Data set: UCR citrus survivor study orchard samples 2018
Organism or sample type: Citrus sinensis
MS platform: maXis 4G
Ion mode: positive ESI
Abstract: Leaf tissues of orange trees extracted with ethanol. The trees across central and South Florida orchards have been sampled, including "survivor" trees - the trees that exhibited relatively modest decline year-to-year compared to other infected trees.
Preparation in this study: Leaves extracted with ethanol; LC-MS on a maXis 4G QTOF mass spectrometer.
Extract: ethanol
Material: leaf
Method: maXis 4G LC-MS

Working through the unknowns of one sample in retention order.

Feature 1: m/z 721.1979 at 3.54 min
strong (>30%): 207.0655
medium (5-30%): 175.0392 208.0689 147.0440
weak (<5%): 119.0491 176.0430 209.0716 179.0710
Best ion formula, uncertain: C33H37O18+.
Fragment ions: 207.0655 C11H11O4+; 175.0392 C10H7O3+; 147.0440 C9H7O2+; 119.0491 C8H7O+

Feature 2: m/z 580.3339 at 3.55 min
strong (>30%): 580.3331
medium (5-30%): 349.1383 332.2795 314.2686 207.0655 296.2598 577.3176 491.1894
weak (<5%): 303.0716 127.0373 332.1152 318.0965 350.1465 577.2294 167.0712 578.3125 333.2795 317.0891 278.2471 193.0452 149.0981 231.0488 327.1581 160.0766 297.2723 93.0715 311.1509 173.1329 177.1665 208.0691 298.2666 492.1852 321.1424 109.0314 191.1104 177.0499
Best ion formula, uncertain: C27H50NO12+.

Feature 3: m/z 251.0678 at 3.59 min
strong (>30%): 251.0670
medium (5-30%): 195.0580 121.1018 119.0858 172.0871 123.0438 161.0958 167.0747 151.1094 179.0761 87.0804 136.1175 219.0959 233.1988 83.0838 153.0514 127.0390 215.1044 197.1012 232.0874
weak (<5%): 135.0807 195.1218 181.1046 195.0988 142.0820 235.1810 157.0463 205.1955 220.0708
Small ions: 172.0871 C10H10N3+, 127.0390 C6H7O3+, 123.0438 C7H7O2+, 87.0804 C5H11O+. No formula scored well. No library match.

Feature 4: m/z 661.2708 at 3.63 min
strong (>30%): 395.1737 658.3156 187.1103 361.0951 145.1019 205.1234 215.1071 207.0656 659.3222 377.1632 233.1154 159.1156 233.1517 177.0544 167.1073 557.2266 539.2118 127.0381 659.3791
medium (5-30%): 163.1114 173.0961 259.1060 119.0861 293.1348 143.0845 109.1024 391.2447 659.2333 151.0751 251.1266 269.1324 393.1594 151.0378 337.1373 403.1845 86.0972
Small ions: 163.1114 C11H15O+, 119.0861 C9H11+. No formula scored well. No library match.

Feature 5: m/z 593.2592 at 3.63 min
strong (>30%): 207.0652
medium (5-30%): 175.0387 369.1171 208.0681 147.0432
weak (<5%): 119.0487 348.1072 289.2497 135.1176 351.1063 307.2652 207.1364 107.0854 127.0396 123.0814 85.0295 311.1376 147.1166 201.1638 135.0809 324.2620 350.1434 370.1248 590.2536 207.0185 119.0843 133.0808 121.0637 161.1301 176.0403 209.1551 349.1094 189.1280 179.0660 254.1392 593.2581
Best ion formula, uncertain: C30H41O12+.
Fragment ions: 593.2581 precursor; 369.1171 C17H21O9+; 207.0652 C11H11O4+; 175.0387 C10H7O3+; 147.0432 C9H7O2+; 119.0487 C8H7O+

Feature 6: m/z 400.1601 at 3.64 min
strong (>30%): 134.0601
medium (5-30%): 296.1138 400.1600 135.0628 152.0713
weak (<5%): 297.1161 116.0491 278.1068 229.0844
Best ion formula, uncertain: C18H26NO9+.
Fragment ions: 400.1600 precursor; 296.1138 C14H18NO6+ loss of C4H8O3; 152.0713 C8H10NO2+; 134.0601 C8H8NO+
Ranked candidates for C18H25NO9 [M+H]+: CNc1ccccc1C(=O)OCC1OC(OC(C)(C)C(=O)O)C(O)C(O)C1O (in silico) 11%; other 89%

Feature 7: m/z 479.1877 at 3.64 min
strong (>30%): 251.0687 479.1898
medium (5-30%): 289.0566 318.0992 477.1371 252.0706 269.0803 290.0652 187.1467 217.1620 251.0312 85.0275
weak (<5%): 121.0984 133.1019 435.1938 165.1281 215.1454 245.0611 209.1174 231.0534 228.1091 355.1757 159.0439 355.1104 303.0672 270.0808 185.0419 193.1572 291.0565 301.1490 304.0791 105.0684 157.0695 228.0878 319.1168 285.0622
Best ion formula, uncertain: C22H32NaO10+. This scan alone may not settle the call.
Fragment ions: 479.1898 precursor; 165.1281 C11H17O+; 133.1019 C10H13+; 85.0275 C4H5O2+

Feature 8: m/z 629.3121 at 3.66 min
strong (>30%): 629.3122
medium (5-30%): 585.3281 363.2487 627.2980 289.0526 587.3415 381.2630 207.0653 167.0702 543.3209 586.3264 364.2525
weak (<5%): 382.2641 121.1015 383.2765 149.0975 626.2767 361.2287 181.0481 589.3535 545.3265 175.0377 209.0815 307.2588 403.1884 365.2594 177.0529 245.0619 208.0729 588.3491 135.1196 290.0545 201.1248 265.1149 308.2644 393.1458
Small ions: 121.1015 C9H13+. No formula scored well. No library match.
